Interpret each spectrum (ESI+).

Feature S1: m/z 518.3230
peak 474.334 / 100 (C30H45NNaO2+)
peak 492.344 / 64
peak 458.304 / 58
peak 392.330 / 54
peak 518.322 / 45 (precursor)
peak 369.314 / 38 (C26H41O+)
peak 477.297 / 15 (C29H42NaO4+)
peak 174.127 / 14 (C12H16N+)
peak 351.306 / 12 (C26H39+)
peak 172.111 / 12 (C12H14N+)
peak 109.101 / 11 (C8H13+)
peak 95.086 / 9 (C7H11+)
peak 81.070 / 9 (C6H9+)
peak 162.053 / 8 (C7H9NNaO2+)
peak 133.101 / 8
peak 119.085 / 7 (C9H11+)
peak 123.117 / 7
peak 83.085 / 7 (C6H11+)
peak 449.068 / 7
peak 59.925 / 6
peak 71.908 / 6
peak 147.116 / 6 (C11H15+)
Result: Tentative composition C31H45NNaO4+. It comes off at 9.0 min.

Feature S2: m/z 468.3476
peak 408.327 / 100 (C28H42NO+)
peak 188.106 / 12 (C12H14NO+)
peak 202.122 / 7 (C13H16NO+)
peak 380.331 / 4 (C27H42N+)
peak 270.185 / 4
peak 95.085 / 4
peak 256.170 / 3
peak 258.186 / 3
peak 81.070 / 3
peak 109.101 / 3
peak 138.091 / 2
peak 284.201 / 2
peak 154.814 / 2
peak 119.086 / 2
Result: C30H46NO3+; most likely C30H45NO3 as [M+H]+. No structure assigned. It comes off at 9.1 min.

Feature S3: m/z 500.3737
peak 397.311 / 100 (C27H41O2+)
peak 177.091 / 54 (C11H13O2+)
peak 197.107 / 32
peak 95.085 / 22 (C7H11+)
peak 287.202 / 20
peak 191.106 / 20 (C12H15O2+)
peak 151.148 / 19 (C11H19+)
peak 422.305 / 18 (C28H40NO2+)
peak 424.372 / 16
peak 218.117 / 15 (C13H16NO2+)
peak 166.844 / 13
peak 148.079 / 12
peak 159.129 / 12
peak 60.029 / 10
Result: Tentative composition C31H50NO4+. It comes off at 9.1 min.

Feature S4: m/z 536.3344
peak 536.333 / 100 (precursor)
peak 458.302 / 30 (C29H41NNaO2+)
peak 476.311 / 15
peak 474.334 / 10 (C30H45NNaO2+)
peak 162.052 / 10 (C7H9NNaO2+)
peak 492.344 / 8 (C30H47NNaO3+)
peak 238.083 / 8 (C13H13NNaO2+)
peak 216.102 / 7 (C13H14NO2+)
peak 495.304 / 6
peak 436.318 / 5 (C27H43NNaO2+)
peak 392.330 / 5
peak 268.080 / 3
peak 186.908 / 3
peak 120.119 / 3
peak 81.070 / 3 (C6H9+)
peak 61.029 / 2 (C2H5O2+)
peak 55.994 / 2
Result: Tentative composition C31H47NNaO5+. It comes off at 9.1 min.
Candidates for C31H47NO5 [M+Na]+, with the chance of each: 18% CC(=O)OC1CC2(C)C(CC(N)C3C4(C)CCC(O)C(C)C4CCC32C)C1=C(C=CC=C(C)C)C(=O)O; 14% CC(=O)OC1CC2(C)C(C1=C(C=CC=C(C)C)C(=O)O)C(N)CC1C3(C)CCC(O)C(C)C3CCC12C; 4% CC(=O)OC1CCC2(C)C(CCC3(C)C2CCC2C4C5(CCC4(C(C)=NO)OC5=O)CCC23C)C1(C)C; 3% Daphnezomine D, CC(=O)OC1CCC2(C)OC(O)C1(C)C2CCC12C3=[N+]([O-])C4C(CCC45CCCC51)C2CCC3C(C)C; 61% none of these

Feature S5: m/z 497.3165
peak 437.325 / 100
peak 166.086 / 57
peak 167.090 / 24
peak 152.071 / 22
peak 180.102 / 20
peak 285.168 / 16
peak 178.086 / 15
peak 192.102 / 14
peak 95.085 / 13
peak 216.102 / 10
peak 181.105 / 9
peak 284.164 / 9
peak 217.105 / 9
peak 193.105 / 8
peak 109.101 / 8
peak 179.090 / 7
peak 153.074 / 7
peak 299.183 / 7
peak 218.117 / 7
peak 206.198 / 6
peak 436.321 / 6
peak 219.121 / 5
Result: By mass alone: 152.071 C8H10NO2+, 109.101 C8H13+, 95.085 C7H11+. Formula: undetermined. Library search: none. It comes off at 9.2 min.

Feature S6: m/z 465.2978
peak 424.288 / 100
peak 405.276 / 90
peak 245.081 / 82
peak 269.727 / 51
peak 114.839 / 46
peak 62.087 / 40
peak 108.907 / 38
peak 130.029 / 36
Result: Tentative composition C28H42NaO4+. This ion alone may not settle the call. It comes off at 9.2 min.

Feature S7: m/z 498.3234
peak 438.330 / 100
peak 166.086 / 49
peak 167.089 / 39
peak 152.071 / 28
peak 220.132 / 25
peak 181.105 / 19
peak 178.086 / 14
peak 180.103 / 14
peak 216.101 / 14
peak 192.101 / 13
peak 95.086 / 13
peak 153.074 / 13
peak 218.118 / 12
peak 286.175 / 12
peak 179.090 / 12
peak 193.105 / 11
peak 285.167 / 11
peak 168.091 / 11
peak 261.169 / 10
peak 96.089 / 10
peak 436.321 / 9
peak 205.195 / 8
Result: By mass alone: 152.071 C8H10NO2+, 95.086 C7H11+. Formula: undetermined. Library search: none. It comes off at 9.4 min.

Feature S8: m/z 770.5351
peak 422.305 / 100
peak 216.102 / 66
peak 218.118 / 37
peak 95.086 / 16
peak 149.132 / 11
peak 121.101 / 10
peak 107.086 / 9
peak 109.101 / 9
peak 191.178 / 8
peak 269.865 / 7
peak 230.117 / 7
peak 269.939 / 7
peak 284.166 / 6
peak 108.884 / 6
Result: By mass alone: 149.132 C11H17+, 109.101 C8H13+, 107.086 C8H11+, 95.086 C7H11+. Formula: undetermined. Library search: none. It comes off at 9.4 min.

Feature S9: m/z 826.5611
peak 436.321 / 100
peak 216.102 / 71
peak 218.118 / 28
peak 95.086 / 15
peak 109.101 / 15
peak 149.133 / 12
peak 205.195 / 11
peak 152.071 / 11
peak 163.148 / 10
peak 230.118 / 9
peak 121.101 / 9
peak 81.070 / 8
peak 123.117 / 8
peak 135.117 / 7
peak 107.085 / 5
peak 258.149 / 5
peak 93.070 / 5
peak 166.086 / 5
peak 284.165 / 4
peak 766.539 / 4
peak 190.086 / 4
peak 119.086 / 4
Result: By mass alone: 163.148 C12H19+, 152.071 C8H10NO2+, 149.133 C11H17+, 109.101 C8H13+, 107.085 C8H11+, 95.086 C7H11+, 93.070 C7H9+, 81.070 C6H9+. Formula: undetermined. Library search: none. It comes off at 9.6 min.

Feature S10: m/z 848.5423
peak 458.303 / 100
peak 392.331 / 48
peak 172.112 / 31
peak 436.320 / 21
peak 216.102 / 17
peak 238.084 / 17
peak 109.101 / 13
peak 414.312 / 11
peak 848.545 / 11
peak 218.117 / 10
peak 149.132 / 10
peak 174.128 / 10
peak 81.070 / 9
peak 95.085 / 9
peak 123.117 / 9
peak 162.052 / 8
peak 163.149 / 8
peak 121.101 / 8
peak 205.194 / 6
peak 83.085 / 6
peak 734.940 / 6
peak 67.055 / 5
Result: By mass alone: 174.128 C12H16N+, 172.112 C12H14N+, 149.132 C11H17+, 109.101 C8H13+, 95.085 C7H11+, 83.085 C6H11+, 81.070 C6H9+, 67.055 C5H7+. Formula: undetermined. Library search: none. It comes off at 9.8 min.

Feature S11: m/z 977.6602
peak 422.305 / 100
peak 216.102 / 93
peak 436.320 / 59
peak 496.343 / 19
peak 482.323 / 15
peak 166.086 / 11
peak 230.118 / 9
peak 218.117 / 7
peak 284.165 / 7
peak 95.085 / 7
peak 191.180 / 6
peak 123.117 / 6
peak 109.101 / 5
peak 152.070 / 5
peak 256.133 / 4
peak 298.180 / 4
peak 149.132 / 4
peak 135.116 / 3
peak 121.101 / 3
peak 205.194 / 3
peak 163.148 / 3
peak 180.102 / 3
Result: By mass alone: 109.101 C8H13+, 95.085 C7H11+. Formula: undetermined. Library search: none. It comes off at 9.9 min.

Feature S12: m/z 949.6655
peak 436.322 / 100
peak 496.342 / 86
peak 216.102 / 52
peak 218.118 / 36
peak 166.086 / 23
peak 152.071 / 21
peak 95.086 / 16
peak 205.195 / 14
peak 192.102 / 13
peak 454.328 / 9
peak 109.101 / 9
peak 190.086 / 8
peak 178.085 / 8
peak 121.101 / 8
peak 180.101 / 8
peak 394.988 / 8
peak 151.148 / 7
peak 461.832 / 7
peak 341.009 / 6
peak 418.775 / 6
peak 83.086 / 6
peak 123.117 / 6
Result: By mass alone: 152.071 C8H10NO2+, 151.148 C11H19+, 109.101 C8H13+, 95.086 C7H11+, 83.086 C6H11+. Formula: undetermined. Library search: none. It comes off at 9.9 min.

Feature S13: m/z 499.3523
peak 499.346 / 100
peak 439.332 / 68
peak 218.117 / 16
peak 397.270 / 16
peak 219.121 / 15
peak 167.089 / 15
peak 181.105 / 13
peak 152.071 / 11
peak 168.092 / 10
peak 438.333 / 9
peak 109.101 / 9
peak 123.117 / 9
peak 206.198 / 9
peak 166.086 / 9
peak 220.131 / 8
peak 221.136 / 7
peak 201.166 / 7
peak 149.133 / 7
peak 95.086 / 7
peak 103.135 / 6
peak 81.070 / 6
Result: Precursor loses C2H4O2 to 439.332. By mass alone: 152.071 C8H10NO2+, 149.133 C11H17+, 109.101 C8H13+, 95.086 C7H11+, 81.070 C6H9+. Formula: undetermined. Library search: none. It comes off at 10.1 min.

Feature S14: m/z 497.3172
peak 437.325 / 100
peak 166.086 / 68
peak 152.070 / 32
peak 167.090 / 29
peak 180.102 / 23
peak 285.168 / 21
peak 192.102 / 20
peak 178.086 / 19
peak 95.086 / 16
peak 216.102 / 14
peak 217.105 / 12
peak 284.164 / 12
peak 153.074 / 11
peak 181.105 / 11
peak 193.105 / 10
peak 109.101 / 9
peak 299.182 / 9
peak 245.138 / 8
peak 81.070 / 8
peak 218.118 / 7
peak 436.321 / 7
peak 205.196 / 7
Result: By mass alone: 152.070 C8H10NO2+, 109.101 C8H13+, 95.086 C7H11+, 81.070 C6H9+. Formula: undetermined. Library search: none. It comes off at 10.4 min.

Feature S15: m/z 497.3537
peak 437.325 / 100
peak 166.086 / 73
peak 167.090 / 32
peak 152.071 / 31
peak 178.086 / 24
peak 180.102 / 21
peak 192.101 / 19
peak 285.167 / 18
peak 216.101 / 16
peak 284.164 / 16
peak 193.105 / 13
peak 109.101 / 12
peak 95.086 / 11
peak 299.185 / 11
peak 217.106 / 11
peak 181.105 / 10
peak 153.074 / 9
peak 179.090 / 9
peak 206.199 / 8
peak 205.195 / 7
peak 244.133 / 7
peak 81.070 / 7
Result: By mass alone: 152.071 C8H10NO2+, 109.101 C8H13+, 95.086 C7H11+, 81.070 C6H9+. Formula: undetermined. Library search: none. It comes off at 10.7 min.

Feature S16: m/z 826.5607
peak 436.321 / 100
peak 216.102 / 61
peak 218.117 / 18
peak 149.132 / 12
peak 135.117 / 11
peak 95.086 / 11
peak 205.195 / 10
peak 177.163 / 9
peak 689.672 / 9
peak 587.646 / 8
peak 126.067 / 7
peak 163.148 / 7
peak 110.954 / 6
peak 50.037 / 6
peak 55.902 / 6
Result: By mass alone: 163.148 C12H19+, 149.132 C11H17+, 95.086 C7H11+. Formula: undetermined. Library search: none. It comes off at 10.8 min.

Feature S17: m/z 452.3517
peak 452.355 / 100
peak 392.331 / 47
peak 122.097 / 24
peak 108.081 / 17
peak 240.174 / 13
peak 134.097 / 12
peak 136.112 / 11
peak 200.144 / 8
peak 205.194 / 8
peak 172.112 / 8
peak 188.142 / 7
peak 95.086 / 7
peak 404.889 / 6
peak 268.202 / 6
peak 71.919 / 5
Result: Precursor loses C2H4O2 to 392.331. Tentative formulas, best first: C30H46NO2+ 0.88. Under C30H46NO2+: fragment formulas: 392.331 C28H42N+, 240.174 C17H22N+, 205.194 C15H25+, 200.144 C14H18N+, 172.112 C12H14N+, 136.112 C9H14N+, 134.097 C9H12N+, 122.097 C8H12N+, 108.081 C7H10N+, 95.086 C7H11+. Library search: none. It comes off at 10.9 min.

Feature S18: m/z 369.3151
peak 369.315 / 100 (precursor)
peak 164.920 / 51
peak 81.070 / 49 (C6H9+)
peak 95.086 / 47 (C7H11+)
peak 177.164 / 45 (C13H21+)
peak 173.132 / 36 (C13H17+)
peak 351.304 / 31 (C26H39+)
peak 109.101 / 30 (C8H13+)
peak 325.289 / 30 (C24H37+)
peak 123.117 / 29
peak 105.070 / 26 (C8H9+)
peak 217.159 / 26 (C15H21O+)
peak 107.085 / 25 (C8H11+)
peak 151.148 / 24 (C11H19+)
peak 119.086 / 22 (C9H11+)
peak 121.101 / 21
peak 189.164 / 21 (C14H21+)
peak 125.096 / 20 (C8H13O+)
peak 232.908 / 20
peak 187.148 / 19 (C14H19+)
peak 175.148 / 19 (C13H19+)
peak 163.148 / 17 (C12H19+)
Result: The ion is C26H41O+. It comes off at 11.9 min.

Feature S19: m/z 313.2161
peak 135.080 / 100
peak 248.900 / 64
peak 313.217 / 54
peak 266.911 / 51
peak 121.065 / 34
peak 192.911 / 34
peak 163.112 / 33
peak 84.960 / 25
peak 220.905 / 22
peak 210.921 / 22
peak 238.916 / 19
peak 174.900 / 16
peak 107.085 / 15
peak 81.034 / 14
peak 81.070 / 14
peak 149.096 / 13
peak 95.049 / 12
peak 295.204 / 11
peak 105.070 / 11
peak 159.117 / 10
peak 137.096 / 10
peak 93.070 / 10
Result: The ion is C21H29O2+. It comes off at 12.1 min.

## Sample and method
Source given for the study: environmental samples
Instrument: Q Exactive
Method: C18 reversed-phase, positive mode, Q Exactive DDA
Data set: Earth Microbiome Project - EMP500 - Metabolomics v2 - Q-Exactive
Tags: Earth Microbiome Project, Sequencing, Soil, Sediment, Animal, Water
